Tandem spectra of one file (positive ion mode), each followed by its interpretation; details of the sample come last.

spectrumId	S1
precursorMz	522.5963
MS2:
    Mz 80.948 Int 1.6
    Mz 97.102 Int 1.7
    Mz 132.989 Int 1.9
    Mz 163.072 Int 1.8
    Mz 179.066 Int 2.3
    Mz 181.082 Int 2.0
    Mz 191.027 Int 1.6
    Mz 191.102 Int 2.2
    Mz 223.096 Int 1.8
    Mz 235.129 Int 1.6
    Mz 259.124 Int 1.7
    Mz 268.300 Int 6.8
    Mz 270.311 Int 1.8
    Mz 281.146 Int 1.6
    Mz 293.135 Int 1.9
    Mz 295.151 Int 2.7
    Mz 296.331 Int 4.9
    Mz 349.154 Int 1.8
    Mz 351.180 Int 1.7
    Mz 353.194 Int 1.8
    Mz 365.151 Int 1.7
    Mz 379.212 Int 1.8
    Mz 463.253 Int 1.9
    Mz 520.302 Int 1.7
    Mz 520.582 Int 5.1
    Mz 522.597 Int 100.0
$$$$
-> Ion formula probably C36H76N+. Eluted at 11.5 min.

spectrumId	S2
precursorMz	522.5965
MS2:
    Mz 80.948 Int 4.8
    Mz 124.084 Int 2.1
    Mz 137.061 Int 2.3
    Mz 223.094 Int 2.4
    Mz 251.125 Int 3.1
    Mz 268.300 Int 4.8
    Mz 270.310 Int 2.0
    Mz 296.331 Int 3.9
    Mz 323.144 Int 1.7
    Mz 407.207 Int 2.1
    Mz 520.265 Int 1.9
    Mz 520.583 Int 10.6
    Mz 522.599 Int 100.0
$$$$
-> Ion formula probably C36H76N+. Eluted at 11.4 min.

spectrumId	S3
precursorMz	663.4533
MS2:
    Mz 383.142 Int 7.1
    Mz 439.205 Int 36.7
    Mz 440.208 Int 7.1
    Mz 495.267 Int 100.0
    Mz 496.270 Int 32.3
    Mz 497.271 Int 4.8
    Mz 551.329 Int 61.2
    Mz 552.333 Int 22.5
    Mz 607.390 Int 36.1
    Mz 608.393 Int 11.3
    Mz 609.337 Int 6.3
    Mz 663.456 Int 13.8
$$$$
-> [M+H]+ of C42H63O4P, probably Tris(2,4-di-tert-butylphenyl)phosphate, CC(C)(C)c1ccc(OP(=O)(Oc2ccc(C(C)(C)C)cc2C(C)(C)C)Oc2ccc(C(C)(C)C)cc2C(C)(C)C)c(C(C)(C)C)c1. Likely class: Organic phosphoric acids and derivatives. Eluted at 11.4 min.
Structure candidates for C42H63O4P [M+H]+, most likely first: Tris(2,4-di-tert-butylphenyl)phosphate, CC(C)(C)c1ccc(OP(=O)(Oc2ccc(C(C)(C)C)cc2C(C)(C)C)Oc2ccc(C(C)(C)C)cc2C(C)(C)C)c(C(C)(C)C)c1 0.76; tris(3,5-ditert-butylphenyl) phosphate, CC(C)(C)c1cc(OP(=O)(Oc2cc(C(C)(C)C)cc(C(C)(C)C)c2)Oc2cc(C(C)(C)C)cc(C(C)(C)C)c2)cc(C(C)(C)C)c1 0.04; something else 0.20
Peaks: 383.142 C22H24O4P+; 439.205 C26H32O4P+; 495.267 C30H40O4P+; 551.329 C34H48O4P+; 607.390 C38H56O4P+; 663.456 C42H64O4P+ precursor

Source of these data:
Acquired on: maXis
Run details: run type: blank
